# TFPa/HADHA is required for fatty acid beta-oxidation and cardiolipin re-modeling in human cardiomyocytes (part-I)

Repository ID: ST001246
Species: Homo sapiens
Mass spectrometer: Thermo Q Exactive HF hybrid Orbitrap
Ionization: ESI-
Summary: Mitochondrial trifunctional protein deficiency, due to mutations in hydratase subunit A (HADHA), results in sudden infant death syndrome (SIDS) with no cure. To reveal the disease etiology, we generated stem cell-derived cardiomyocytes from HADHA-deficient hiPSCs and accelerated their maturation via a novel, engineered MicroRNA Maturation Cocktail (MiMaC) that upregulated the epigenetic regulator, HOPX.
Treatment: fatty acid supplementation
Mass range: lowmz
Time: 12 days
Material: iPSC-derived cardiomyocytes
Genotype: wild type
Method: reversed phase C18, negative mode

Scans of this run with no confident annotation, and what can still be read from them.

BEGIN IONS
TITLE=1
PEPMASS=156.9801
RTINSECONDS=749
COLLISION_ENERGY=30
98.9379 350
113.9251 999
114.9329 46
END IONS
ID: Likely inorganic or metal-containing ion. Confidence 0.80.

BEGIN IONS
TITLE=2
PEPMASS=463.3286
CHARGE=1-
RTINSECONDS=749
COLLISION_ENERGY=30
87.0074 111
94.9783 100
143.1512 96
244.1194 102
262.8620 115
283.2623 118
331.2664 120
403.3075 999 C22H43O6- (C2H4O2 lost)
END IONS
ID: The ion is C24H47O8-. A better scan would help confirm this. Confidence 0.95.

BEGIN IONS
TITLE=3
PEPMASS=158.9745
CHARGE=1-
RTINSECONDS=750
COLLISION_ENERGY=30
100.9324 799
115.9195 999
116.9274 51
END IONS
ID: Likely inorganic or metal-containing ion. Confidence 0.80.

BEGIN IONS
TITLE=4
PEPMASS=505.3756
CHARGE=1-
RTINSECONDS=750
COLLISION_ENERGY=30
131.9936 45
218.0356 66
218.0564 77
321.9461 48
445.3541 999 C25H49O6- (C2H4O2 lost)
END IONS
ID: Best ion formula, uncertain: C27H53O8-. Confidence 0.72.

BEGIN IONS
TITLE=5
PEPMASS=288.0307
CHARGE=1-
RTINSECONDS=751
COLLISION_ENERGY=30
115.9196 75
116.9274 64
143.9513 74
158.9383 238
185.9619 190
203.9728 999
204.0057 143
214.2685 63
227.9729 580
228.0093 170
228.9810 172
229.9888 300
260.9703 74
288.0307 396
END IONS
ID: Likely inorganic or metal-containing ion. Confidence 0.80.

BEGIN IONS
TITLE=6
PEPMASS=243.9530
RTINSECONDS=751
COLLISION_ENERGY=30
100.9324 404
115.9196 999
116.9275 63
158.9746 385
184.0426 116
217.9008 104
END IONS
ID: Likely inorganic or metal-containing ion. Confidence 0.80.

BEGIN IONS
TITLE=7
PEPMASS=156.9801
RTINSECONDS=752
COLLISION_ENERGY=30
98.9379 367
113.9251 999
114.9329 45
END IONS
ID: Likely inorganic or metal-containing ion. Confidence 0.80.

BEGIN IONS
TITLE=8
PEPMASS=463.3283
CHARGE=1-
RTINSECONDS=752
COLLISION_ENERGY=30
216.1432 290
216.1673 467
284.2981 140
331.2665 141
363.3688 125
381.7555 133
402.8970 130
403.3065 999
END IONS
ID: Best ion formula, uncertain: C24H47O8-. Much of the strong signal is not assigned to this ion.

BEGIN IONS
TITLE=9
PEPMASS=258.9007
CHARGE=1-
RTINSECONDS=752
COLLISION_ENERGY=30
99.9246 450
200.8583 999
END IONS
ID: Likely inorganic or metal-containing ion. Confidence 0.80.

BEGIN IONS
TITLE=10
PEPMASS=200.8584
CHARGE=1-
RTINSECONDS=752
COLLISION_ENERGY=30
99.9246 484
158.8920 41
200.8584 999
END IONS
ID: Likely inorganic or metal-containing ion. Confidence 0.80.

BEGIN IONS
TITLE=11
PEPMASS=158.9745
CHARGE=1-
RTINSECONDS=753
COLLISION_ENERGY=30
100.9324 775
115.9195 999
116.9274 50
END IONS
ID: Likely inorganic or metal-containing ion. Confidence 0.80.

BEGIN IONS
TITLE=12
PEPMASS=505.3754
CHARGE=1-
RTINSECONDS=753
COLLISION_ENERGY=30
220.1236 68
220.1453 67
331.2670 96
445.3537 999 C25H49O6- (C2H4O2 lost)
END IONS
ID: Best ion formula, uncertain: C27H53O8-. Confidence 0.72.

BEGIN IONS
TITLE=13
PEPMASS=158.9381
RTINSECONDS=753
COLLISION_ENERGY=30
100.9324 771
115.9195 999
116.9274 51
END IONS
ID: Likely inorganic or metal-containing ion. Confidence 0.80. The spectrum may be mixed.

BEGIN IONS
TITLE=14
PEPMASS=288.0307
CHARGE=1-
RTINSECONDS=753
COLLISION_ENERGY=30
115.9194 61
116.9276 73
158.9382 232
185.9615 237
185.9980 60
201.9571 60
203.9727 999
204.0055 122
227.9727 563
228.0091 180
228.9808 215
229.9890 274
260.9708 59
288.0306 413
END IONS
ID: Likely inorganic or metal-containing ion. Confidence 0.80.

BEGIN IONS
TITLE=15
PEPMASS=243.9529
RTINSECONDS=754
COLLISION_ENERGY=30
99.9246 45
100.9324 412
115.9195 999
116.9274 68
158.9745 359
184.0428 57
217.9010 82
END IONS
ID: Likely inorganic or metal-containing ion. Confidence 0.80.

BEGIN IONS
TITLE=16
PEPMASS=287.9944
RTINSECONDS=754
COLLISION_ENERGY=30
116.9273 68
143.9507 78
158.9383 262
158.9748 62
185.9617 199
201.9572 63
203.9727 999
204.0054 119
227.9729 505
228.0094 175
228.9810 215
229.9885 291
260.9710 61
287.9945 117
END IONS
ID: Likely inorganic or metal-containing ion. Confidence 0.80. The spectrum may be mixed.

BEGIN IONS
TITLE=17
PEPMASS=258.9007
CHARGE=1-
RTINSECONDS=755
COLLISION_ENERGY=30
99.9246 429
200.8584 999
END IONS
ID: Likely inorganic or metal-containing ion. Confidence 0.80.

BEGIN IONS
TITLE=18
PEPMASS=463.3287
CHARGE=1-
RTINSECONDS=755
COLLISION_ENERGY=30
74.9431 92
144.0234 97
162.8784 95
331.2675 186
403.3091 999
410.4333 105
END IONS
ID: The ion is C24H47O8-. A better scan would help confirm this.

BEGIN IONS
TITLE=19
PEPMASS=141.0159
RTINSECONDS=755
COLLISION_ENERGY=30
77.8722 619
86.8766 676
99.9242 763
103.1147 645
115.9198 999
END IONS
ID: Likely inorganic or metal-containing ion. Confidence 0.65.

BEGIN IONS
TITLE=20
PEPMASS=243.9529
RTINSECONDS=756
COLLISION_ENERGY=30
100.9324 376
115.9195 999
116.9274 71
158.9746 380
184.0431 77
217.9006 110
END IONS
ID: Likely inorganic or metal-containing ion. Confidence 0.80.

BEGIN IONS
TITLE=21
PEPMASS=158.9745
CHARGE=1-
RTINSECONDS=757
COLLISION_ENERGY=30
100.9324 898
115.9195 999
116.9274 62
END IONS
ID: Likely inorganic or metal-containing ion. Confidence 0.80.

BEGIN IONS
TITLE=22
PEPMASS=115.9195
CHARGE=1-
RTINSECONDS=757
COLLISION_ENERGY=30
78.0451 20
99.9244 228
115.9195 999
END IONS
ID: Likely inorganic or metal-containing ion. A better scan would help confirm this. Confidence 0.78.

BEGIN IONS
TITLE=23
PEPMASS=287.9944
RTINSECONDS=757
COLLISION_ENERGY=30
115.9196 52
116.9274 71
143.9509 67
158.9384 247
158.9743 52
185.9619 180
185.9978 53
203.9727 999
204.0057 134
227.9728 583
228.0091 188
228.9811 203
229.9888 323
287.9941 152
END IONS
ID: Likely inorganic or metal-containing ion. Confidence 0.80. The spectrum may be mixed.

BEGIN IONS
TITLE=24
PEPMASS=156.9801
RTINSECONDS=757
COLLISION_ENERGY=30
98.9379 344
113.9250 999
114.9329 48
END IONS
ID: Likely inorganic or metal-containing ion. Confidence 0.80.

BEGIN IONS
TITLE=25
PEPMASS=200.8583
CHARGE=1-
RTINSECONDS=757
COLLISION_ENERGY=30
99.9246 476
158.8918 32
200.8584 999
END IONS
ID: Likely inorganic or metal-containing ion. Confidence 0.80.

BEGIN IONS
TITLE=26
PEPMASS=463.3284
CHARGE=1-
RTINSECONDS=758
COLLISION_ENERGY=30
145.9542 97
158.9746 190
271.0821 114
331.2665 260
403.3066 999 C22H43O6- (C2H4O2 lost)
END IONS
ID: Best ion formula, uncertain: C24H47O8-. Confidence 0.90.

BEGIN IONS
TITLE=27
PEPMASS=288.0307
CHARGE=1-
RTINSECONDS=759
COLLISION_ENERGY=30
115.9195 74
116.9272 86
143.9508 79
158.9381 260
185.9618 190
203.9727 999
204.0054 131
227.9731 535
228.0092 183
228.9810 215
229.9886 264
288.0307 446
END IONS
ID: Likely inorganic or metal-containing ion. Confidence 0.80.

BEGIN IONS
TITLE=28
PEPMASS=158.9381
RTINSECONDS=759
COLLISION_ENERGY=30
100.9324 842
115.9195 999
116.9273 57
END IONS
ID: Likely inorganic or metal-containing ion. Confidence 0.80. The spectrum may be mixed.

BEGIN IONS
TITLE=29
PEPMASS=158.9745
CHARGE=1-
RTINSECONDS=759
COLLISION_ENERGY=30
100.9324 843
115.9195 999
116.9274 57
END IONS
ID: Likely inorganic or metal-containing ion. Confidence 0.80.
